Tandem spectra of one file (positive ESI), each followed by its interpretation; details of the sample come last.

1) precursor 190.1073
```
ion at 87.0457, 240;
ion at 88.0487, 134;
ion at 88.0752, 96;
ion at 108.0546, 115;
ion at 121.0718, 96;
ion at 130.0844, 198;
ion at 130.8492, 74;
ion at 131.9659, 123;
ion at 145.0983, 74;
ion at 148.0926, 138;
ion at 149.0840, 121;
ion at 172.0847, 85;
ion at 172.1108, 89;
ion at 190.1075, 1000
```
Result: Tentative composition C8H16NO4+. It comes off at 9.2 min.

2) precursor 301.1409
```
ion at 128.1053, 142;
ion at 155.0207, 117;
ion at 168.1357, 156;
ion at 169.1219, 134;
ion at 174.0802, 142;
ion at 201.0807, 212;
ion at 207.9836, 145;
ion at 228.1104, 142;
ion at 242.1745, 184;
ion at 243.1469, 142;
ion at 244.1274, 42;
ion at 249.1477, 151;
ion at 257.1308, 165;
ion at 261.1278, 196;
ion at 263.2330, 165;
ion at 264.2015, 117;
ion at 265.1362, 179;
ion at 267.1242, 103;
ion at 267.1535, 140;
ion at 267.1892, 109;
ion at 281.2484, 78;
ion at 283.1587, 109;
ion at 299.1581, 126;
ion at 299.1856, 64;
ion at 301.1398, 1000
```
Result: Tentative composition C16H22NaO4+. A better scan would help confirm this. Some main peaks are unassigned, so the spectrum may be mixed. It comes off at 9.2 min.

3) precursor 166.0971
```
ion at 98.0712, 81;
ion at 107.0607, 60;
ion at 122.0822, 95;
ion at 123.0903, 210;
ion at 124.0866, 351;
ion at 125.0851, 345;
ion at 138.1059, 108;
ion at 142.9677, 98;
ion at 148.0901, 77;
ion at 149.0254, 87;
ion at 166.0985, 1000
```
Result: Composition C8H12N3O+; not identified further. A better scan would help confirm this. It comes off at 9.2 min.

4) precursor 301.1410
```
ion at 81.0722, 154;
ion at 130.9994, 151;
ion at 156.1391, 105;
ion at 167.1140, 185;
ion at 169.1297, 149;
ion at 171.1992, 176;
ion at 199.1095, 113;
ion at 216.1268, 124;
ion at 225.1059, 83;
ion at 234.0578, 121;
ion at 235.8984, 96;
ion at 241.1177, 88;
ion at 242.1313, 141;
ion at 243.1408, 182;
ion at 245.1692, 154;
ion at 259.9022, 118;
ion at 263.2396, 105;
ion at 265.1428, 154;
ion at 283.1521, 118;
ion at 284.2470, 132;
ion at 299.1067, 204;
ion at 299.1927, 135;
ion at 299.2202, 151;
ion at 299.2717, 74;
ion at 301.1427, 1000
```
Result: Tentative composition C16H22NaO4+. A better scan would help confirm this. Some main peaks are unassigned, so the spectrum may be mixed. It comes off at 9.2 min.

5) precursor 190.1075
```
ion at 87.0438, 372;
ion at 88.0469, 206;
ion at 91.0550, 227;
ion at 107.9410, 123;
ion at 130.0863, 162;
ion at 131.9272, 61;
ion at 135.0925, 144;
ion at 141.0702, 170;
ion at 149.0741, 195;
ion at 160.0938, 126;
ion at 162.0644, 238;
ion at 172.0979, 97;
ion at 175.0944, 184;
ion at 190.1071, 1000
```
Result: Composition C8H16NO4+; not identified further. It comes off at 9.2 min.

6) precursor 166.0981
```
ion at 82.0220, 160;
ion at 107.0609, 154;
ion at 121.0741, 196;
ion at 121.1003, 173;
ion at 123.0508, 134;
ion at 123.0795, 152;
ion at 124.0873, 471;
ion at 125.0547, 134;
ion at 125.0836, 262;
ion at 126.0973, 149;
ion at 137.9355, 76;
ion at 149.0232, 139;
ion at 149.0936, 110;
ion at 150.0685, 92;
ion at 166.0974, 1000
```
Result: Composition C8H12N3O+; not identified further. A better scan would help confirm this. It comes off at 9.2 min.

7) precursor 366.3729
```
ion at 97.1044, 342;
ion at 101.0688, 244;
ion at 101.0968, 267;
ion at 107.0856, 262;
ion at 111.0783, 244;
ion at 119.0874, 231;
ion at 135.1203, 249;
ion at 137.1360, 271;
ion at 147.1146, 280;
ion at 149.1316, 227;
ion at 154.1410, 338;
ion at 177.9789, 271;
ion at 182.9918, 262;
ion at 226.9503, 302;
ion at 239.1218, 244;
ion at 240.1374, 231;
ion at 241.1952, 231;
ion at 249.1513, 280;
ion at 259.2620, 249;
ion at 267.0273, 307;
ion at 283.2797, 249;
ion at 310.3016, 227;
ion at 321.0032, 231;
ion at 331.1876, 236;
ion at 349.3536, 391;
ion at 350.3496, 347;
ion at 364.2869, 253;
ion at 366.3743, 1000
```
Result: Tentative composition C24H48NO+. A better scan would help confirm this. Some main peaks are unassigned, so the spectrum may be mixed. It comes off at 9.3 min.

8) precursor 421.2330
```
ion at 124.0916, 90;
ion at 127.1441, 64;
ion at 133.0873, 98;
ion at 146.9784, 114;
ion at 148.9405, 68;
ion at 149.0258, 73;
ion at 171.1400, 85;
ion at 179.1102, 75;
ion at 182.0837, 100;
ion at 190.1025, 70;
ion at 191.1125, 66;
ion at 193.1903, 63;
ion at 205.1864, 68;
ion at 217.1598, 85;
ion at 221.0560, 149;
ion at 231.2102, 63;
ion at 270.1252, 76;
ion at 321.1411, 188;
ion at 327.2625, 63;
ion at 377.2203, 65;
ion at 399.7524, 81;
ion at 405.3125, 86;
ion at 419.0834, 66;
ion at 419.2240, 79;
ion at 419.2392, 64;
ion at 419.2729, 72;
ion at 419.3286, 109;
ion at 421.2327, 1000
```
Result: Tentative composition C18H39NaO7P+. A better scan would help confirm this. It comes off at 9.3 min.

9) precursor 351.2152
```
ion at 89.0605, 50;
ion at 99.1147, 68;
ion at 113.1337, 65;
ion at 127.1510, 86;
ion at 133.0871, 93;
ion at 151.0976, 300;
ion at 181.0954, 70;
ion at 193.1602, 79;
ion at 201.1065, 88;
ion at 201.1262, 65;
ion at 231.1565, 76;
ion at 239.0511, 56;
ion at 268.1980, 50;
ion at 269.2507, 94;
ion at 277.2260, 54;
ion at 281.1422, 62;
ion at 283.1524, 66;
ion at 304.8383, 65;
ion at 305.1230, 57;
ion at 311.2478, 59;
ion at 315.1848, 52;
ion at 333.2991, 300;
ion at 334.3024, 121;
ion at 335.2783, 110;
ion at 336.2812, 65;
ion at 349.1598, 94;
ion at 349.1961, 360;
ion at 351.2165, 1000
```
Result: Tentative composition C20H31O5+. The call may need more than this one scan. It comes off at 9.4 min.

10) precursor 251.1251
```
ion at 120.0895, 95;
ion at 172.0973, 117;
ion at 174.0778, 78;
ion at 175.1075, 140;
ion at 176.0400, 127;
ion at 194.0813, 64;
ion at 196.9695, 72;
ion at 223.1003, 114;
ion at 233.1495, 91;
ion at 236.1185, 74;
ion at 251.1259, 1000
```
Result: Tentative composition C12H20NaO4+. A better scan would help confirm this. It comes off at 9.4 min.

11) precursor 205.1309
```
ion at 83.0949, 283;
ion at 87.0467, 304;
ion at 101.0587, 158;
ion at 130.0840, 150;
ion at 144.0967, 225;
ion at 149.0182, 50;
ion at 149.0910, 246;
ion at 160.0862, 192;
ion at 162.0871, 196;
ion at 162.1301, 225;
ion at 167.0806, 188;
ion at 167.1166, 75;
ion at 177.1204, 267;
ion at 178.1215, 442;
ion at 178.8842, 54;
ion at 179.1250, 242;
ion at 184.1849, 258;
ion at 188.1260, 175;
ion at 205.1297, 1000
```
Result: Low-mass fragments fit 160.0862 C9H10N3+. No confident formula. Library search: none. It comes off at 9.5 min.

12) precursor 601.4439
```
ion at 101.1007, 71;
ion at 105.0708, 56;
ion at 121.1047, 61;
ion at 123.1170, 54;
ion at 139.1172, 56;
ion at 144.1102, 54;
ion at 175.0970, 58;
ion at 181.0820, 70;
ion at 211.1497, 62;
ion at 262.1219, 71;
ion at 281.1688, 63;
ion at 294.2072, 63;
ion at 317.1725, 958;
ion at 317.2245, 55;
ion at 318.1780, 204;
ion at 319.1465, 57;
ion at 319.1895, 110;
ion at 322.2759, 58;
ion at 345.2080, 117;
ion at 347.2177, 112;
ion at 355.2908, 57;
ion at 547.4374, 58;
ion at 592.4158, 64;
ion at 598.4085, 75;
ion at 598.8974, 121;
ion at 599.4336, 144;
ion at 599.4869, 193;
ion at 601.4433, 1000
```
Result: Low-mass fragments fit 123.1170 C9H15+, 105.0708 C8H9+. No confident formula. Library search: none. It comes off at 9.5 min.

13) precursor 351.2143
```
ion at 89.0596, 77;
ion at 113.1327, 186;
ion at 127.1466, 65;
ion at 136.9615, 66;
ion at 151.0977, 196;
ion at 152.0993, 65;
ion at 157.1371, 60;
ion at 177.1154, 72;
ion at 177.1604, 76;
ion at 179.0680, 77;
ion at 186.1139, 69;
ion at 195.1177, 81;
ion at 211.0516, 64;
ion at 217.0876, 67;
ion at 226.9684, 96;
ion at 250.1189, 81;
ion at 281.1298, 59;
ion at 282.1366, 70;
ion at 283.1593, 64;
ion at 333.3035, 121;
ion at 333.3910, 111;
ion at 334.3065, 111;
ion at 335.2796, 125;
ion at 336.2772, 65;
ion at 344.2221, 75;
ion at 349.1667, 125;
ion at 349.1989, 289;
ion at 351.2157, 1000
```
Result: Tentative composition C18H32NaO5+. The call may need more than this one scan. It comes off at 9.5 min.

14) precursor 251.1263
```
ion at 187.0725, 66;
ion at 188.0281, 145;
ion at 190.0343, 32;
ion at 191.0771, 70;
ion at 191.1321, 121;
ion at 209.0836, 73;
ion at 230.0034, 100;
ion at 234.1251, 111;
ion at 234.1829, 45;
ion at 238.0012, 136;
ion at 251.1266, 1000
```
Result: Tentative composition C12H20NaO4+. A better scan would help confirm this. It comes off at 9.5 min.

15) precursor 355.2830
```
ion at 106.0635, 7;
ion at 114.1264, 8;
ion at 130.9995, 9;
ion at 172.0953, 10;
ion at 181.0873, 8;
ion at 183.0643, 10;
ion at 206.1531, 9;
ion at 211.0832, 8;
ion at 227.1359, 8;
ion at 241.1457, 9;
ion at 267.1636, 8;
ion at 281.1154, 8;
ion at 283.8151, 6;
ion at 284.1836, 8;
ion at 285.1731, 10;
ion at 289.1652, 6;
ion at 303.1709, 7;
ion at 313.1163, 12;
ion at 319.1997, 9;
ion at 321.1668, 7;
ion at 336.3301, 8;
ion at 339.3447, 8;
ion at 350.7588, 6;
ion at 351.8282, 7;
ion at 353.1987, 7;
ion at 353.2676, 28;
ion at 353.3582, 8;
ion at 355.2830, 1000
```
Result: Tentative composition C19H40NaO4+. This ion alone may not settle the call. It comes off at 9.5 min.

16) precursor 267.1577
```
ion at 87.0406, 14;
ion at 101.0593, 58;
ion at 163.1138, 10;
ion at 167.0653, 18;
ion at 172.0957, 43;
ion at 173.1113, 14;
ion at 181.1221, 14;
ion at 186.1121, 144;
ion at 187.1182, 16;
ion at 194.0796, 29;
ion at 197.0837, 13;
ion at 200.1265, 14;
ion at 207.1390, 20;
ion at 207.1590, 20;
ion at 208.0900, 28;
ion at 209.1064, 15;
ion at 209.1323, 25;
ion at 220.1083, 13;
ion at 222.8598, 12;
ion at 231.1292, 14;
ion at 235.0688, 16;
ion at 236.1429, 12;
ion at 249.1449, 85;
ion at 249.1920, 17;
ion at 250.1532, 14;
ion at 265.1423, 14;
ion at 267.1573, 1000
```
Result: No confident formula. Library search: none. It comes off at 9.5 min.

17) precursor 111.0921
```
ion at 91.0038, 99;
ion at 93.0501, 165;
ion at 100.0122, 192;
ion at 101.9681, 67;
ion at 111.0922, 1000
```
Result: Tentative composition C6H11N2+. It comes off at 9.5 min.

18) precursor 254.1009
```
ion at 87.0436, 103 "C4H7O2+";
ion at 101.0587, 50 "C5H9O2+";
ion at 172.0973, 955 "C8H14NO3+ loss of C2H3NaO2";
ion at 173.1020, 89;
ion at 186.1138, 45;
ion at 194.0804, 117 "C10H12NO3+ loss of H5NaO2";
ion at 254.1006, 1000 "C10H17NNaO5+ (precursor)"
```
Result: [M+Na]+ of C10H17NO5; best candidate, uncertain: 2-[acetyl(2-acetyloxyethyl)amino]ethyl acetate, CC(=O)OCCN(CCOC(C)=O)C(C)=O. Estimated probability 0.62. It comes off at 9.5 min.
Ranked candidates for C10H17NO5 [M+Na]+: 2-[acetyl(2-acetyloxyethyl)amino]ethyl acetate, CC(=O)OCCN(CCOC(C)=O)C(C)=O 62%; something else 38%

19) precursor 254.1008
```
ion at 87.0443, 61 "C4H7O2+";
ion at 158.0852, 33;
ion at 172.0976, 1000 "C8H14NO3+ loss of C2H3NaO2";
ion at 173.1005, 72;
ion at 194.0797, 92 "C8H13NNaO3+ loss of C2H4O2";
ion at 254.1004, 929 "C10H17NNaO5+ (precursor)"
```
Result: [M+Na]+ of C10H17NO5; best candidate, uncertain: 2-[acetyl(2-acetyloxyethyl)amino]ethyl acetate, CC(=O)OCCN(CCOC(C)=O)C(C)=O. Likely class: Carboxylic acids and derivatives. A better scan would help confirm this. Estimated probability 0.55. It comes off at 9.6 min.
Ranked candidates for C10H17NO5 [M+Na]+: 2-[acetyl(2-acetyloxyethyl)amino]ethyl acetate, CC(=O)OCCN(CCOC(C)=O)C(C)=O 55%; something else 45%

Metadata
Listed for the study as a whole: Homo sapiens, environmental samples
MS platform: maXis
Preparation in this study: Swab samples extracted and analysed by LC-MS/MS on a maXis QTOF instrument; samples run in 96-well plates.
Run details: material: house wall surface
Dataset: Amazon skin and environmental samples
